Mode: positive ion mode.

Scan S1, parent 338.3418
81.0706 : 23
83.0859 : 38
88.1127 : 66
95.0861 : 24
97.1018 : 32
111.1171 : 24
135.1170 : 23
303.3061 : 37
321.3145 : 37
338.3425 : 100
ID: Likely formula C22H43NO ([M+H]+, ion C22H44NO+). Class: Fatty Acyls. Confidence 0.90. Observed at 12.0 min. Collision energy 25.
Assigned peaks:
- 81.0706 C6H9+
- 83.0859 C6H11+
- 88.1127 C5H14N+
- 95.0861 C7H11+
- 97.1018 C7H13+
- 111.1171 C8H15+
- 135.1170 C10H15+
- 303.3061 C22H39+ (H2O + NH3 lost)
- 338.3425 precursor

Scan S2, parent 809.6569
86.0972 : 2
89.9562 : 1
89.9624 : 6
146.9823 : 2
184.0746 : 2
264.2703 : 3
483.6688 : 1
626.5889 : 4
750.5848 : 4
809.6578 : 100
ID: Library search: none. No confident formula. Losses from the precursor: C3H9N to 750.5848. Small ions: 86.0972 C5H12N+. Observed at 12.0 min. Collision energy 25.

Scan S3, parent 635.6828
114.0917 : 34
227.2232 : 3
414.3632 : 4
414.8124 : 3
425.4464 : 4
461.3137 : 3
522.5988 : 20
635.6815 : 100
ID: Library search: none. Candidate ion formulas, none certain: C42H87N2O+ (score 0.47, explains 53%). Small ions: 114.0917 C6H12NO+. Observed at 12.0 min. Collision energy 25.

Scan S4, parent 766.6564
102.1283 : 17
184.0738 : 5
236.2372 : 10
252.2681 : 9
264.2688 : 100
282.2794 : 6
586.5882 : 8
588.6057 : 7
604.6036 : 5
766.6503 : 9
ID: Best ion formula, uncertain: C46H88NO7+. Another ion of the same compound would help confirm this. Observed at 12.1 min. Collision energy 25.

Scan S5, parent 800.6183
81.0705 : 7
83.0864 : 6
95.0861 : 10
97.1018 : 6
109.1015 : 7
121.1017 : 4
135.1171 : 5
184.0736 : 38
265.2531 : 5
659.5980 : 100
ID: The ion is C45H87NO8P+. Observed at 12.1 min. Collision energy 25.

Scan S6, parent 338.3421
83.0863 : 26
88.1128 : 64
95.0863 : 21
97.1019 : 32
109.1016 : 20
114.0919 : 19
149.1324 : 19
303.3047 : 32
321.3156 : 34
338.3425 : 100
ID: A weak lead: FA 22:1 amide, C22H43NO, [M+H]+. This scan alone may not settle the call. Confidence 0.62. Observed at 12.1 min. Collision energy 25.
Assigned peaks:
- 83.0863 C6H11+
- 88.1128 C5H14N+
- 95.0863 C7H11+
- 97.1019 C7H13+
- 109.1016 C8H13+
- 114.0919 C6H12NO+
- 149.1324 C11H17+ (C11H27NO lost)
- 338.3425 precursor

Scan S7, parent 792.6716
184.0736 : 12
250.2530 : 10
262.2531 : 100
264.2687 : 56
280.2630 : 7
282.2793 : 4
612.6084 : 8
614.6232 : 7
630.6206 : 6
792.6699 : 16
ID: The ion is C48H90NO7+. Observed at 12.1 min. Collision energy 25.

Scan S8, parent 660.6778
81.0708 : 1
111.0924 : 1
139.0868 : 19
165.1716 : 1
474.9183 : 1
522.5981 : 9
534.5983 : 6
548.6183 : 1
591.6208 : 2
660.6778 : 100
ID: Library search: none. Candidate ion formulas, none certain: C43H86N3O+ (score 0.24, explains 73%). Observed at 12.1 min. Collision energy 25.

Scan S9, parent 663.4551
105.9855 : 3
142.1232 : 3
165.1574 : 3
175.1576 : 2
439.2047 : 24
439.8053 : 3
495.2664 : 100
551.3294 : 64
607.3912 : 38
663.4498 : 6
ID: [M+H]+ of C42H63O4P, probably Tris(2,4-di-tert-butylphenyl)phosphate, CC(C)(C)c1ccc(OP(=O)(Oc2ccc(C(C)(C)C)cc2C(C)(C)C)Oc2ccc(C(C)(C)C)cc2C(C)(C)C)c(C(C)(C)C)c1. Observed at 12.1 min. Collision energy 25.

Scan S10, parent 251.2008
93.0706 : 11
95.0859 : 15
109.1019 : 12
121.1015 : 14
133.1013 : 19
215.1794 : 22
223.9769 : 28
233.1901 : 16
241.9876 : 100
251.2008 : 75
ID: The ion is C16H27O2+. Observed at 12.1 min. Collision energy 25.

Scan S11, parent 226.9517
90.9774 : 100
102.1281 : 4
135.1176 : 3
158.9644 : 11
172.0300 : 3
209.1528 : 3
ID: Probably not a sample metabolite as such: salt cluster ion, C3HO4F3Na3+. Confidence 0.97. Observed at 12.1 min. Collision energy 25.

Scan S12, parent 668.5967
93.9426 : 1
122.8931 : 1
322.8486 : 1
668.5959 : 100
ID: The ion is C42H79NNaO3+. Another ion of the same compound would help confirm this. Observed at 12.2 min. Collision energy 25.

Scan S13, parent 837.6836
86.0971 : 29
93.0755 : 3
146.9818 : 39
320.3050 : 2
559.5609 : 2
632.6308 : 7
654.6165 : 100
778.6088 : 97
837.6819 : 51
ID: The ion is C47H95N2NaO6P+. Observed at 12.2 min. Collision energy 25.

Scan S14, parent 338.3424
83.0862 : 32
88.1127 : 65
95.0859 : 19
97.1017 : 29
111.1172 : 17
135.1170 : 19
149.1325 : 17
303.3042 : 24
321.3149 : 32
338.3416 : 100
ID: Likely formula C22H43NO ([M+H]+, ion C22H44NO+). Class: Fatty Acyls. Confidence 0.90. Observed at 12.2 min. Collision energy 25.
Assigned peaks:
- 83.0862 C6H11+
- 88.1127 C5H14N+
- 95.0859 C7H11+
- 97.1017 C7H13+
- 111.1172 C8H15+
- 135.1170 C10H15+
- 149.1325 C11H17+ (C11H27NO lost)
- 338.3416 precursor

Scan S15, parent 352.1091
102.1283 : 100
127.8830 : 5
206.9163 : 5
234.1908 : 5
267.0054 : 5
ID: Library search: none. Candidate ion formulas, none certain: C9H22NO13+ (score 0.40, explains 53%). Small ions: 102.1283 C6H16N+. Observed at 12.3 min. Collision energy 25.

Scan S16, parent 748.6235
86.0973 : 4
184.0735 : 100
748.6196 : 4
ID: Probably PC O-34:0, C42H86NO7P, as [M+H]+. Confidence 0.81. Observed at 12.3 min. Collision energy 25.
Assigned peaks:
- 86.0973 C5H12N+
- 184.0735 C5H15NO4P+
- 748.6196 precursor

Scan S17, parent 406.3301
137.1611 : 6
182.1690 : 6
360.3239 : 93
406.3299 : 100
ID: Best ion formula, uncertain: C23H45NNaO3+. Observed at 12.3 min. Collision energy 25.

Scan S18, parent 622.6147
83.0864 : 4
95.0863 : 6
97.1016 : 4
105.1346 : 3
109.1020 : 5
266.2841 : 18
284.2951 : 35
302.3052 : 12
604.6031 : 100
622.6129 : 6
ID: The ion is C40H80NO3+. Observed at 12.3 min. Collision energy 25.

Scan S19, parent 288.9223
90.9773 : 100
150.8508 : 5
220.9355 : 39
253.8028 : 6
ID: Reads as inorganic or metal-containing ion. Confidence 0.65. Observed at 12.3 min. Collision energy 25.

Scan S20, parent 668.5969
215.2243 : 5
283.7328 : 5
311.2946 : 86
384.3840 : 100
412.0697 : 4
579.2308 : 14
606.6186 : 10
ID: Best ion formula, uncertain: C42H79NNaO3+. Another ion of the same compound would help confirm this. The spectrum may be mixed. Observed at 12.3 min. Collision energy 25.

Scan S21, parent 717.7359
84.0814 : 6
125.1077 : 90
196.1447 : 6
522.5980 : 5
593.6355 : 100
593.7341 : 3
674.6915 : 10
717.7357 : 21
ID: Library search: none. Candidate ion formulas, none certain: C46H93N4O+ (score 0.14, explains 79%). Small ions: 125.1077 C7H13N2+, 84.0814 C5H10N+. Observed at 12.3 min. Collision energy 25.

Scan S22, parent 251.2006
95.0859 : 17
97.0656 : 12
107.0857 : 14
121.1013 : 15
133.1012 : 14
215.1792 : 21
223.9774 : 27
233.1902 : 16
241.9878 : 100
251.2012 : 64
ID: The ion is C16H27O2+. Observed at 12.3 min. Collision energy 25.

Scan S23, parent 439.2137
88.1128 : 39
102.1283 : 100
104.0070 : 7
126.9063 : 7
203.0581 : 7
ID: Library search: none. No confident formula. Small ions: 102.1283 C6H16N+, 88.1128 C5H14N+. Observed at 12.4 min. Collision energy 25.

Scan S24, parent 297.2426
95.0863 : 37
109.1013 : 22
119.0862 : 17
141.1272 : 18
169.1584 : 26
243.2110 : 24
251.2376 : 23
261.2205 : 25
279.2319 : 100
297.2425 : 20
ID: The ion is C18H33O3+. Confidence 1.00. Observed at 12.4 min. Collision energy 25.
Assigned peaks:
- 95.0863 C7H11+
- 109.1013 C8H13+ (C10H20O3 lost)
- 119.0862 C9H11+ (C9H22O3 lost)
- 141.1272 C9H17O+ (C9H16O2 lost)
- 243.2110 C18H27+ (3 H2O lost)
- 251.2376 C17H31O+ (CH2O2 lost)
- 297.2425 precursor

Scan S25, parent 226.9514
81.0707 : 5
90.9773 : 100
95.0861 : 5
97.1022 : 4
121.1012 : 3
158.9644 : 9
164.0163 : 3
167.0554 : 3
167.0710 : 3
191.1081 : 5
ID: Probably not a sample metabolite as such: salt cluster ion, C3HO4F3Na3+. Confidence 0.97. Observed at 12.4 min. Collision energy 25.

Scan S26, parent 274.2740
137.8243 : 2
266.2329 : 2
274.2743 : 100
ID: Best ion formula, uncertain: C16H36NO2+. This scan alone may not settle the call. Observed at 12.4 min. Collision energy 25.

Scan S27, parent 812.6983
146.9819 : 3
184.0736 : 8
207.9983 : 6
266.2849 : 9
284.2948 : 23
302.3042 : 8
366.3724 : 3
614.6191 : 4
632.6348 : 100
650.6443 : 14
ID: Best ion formula, uncertain: C48H94NO8+. Another ion of the same compound would help confirm this. Observed at 12.4 min. Collision energy 25.

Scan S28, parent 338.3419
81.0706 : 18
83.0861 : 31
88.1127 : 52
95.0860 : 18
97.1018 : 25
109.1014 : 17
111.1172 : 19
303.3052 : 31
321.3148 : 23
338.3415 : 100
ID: Likely formula C22H43NO ([M+H]+, ion C22H44NO+). Class: Fatty Acyls. Confidence 0.88. Observed at 12.4 min. Collision energy 25.
Assigned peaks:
- 81.0706 C6H9+
- 83.0861 C6H11+
- 88.1127 C5H14N+
- 95.0860 C7H11+
- 97.1018 C7H13+
- 109.1014 C8H13+
- 111.1172 C8H15+
- 303.3052 C22H39+ (H2O + NH3 lost)
- 338.3415 precursor

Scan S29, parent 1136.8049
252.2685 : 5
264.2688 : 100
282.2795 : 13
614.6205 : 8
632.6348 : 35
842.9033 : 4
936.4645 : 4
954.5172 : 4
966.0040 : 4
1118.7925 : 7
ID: The ion is C60H114NO18+. Observed at 12.4 min. Collision energy 25.

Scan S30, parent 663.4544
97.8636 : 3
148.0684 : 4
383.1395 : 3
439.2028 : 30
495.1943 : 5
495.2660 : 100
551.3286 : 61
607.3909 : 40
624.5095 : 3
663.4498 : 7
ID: Best ion formula, uncertain: C42H64O4P+. This spectrum alone may not be enough to confirm it. Observed at 12.4 min. Collision energy 25.

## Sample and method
Organism or sample type: Homo sapiens
MS platform: Thermo Q Exactive Orbitrap
Extract: methanol-chloroform lipid extraction
Genotype: STBD1 knockdown (shSTBD1)
Strain: RCC4
Material: renal cancer cells
Medium: DMEM with 10% fetal bovine serum
Method: positive ion mode
Dataset: Targeted Lipidomic Profiling of STBD1 Knockdown in Clear Cell Renal Carcinoma Cells
